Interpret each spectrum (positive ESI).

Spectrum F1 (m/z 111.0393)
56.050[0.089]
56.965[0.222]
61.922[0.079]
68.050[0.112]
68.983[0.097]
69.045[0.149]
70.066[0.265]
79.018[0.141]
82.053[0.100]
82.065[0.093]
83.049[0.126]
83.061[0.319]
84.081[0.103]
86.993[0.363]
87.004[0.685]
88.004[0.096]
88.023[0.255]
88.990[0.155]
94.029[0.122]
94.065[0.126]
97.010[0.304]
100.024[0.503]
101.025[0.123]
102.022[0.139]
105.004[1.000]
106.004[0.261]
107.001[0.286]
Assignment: No confident match or formula. RT 141 s.

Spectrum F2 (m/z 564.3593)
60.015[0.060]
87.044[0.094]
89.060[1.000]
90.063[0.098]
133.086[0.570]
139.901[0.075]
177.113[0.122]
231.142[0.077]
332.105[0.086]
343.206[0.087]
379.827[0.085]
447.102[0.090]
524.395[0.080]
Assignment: Fragments with one fitting formula: 133.086 C6H13O3+, 89.060 C4H9O2+, 87.044 C4H7O2+. Commonly read as 133.086 (polyethylene glycol unit), 89.060 (polyethylene glycol unit), though other structures fit. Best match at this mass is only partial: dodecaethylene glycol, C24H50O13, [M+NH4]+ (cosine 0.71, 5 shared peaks). RT 209 s.

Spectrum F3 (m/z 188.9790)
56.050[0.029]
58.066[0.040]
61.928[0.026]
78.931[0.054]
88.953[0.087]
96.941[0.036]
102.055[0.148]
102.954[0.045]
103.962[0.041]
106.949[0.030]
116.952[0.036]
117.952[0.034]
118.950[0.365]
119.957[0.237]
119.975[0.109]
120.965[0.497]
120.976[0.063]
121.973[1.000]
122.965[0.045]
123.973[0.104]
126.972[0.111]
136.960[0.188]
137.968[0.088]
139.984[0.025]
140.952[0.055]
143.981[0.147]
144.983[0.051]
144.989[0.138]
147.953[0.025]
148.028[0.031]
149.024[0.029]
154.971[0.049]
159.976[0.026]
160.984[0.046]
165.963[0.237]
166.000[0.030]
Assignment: Likely inorganic or metal-containing ion. Confidence 0.80. RT 585 s.

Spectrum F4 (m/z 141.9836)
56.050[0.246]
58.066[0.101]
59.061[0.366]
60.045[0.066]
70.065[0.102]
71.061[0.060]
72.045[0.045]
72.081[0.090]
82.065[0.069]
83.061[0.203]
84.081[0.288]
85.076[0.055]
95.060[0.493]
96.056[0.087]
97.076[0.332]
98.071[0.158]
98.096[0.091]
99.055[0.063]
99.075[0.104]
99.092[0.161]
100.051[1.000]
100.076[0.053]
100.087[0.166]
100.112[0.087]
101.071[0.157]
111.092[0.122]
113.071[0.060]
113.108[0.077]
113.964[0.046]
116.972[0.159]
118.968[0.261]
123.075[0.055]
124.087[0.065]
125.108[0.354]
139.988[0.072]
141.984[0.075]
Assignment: Not annotated. RT 491 s.

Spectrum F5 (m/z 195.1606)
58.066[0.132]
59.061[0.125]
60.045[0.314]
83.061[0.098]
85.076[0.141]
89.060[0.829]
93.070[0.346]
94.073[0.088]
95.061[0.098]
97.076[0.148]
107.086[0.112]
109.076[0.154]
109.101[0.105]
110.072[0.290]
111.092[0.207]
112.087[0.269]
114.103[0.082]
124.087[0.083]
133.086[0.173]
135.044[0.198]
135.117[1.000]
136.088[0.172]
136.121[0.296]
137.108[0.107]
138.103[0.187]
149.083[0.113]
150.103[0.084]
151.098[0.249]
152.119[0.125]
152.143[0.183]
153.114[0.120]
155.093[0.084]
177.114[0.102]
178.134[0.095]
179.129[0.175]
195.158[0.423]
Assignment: Ion formula probably C10H19N4+. The call may need more than this one scan. RT 577 s.

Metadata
Organism or sample type: Rattus norvegicus
Acquired on: Q Exactive
Sex: female
Title: Nicotine Feeding Response Metabolomics
Keywords: nicotine, untargetted metabolomics
Repository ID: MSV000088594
